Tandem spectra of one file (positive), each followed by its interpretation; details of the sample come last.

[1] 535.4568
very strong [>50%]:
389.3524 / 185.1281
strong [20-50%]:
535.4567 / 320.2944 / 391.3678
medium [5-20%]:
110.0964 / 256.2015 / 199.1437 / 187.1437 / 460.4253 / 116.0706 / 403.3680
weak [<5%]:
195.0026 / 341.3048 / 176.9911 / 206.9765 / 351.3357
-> Low-mass fragments fit 116.0706 C5H10NO2+, 110.0964 C7H12N+. Formula candidates: C31H59N4O3+, score 0.24. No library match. tR 18.9 min.

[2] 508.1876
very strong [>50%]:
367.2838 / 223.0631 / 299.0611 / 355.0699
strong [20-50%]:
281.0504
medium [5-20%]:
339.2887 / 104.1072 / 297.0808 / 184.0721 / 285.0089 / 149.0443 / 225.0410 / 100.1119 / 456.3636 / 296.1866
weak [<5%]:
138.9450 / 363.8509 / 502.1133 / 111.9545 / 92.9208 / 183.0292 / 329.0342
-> Low-mass fragments fit 104.1072 C5H14NO+, 100.1119 C6H14N+. Formula: undetermined. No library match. tR 19.1 min.

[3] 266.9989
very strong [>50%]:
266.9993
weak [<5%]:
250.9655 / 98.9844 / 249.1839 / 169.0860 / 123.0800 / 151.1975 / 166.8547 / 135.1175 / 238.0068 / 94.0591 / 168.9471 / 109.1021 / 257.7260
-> Likely inorganic or metal-containing ion. A better scan would help confirm this. tR 19.3 min.

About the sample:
Species: Mus musculus
Instrument: LTQ Orbitrap Velos Pro
Preparation in this study: Lung homogenized in ammonium bicarbonate; MPLEx chloroform/methanol extraction, lipid (organic) phase analysed by LC-MS/MS on LTQ Orbitrap Velos Pro, positive mode.
Time: 7 days
Material: lung
Method: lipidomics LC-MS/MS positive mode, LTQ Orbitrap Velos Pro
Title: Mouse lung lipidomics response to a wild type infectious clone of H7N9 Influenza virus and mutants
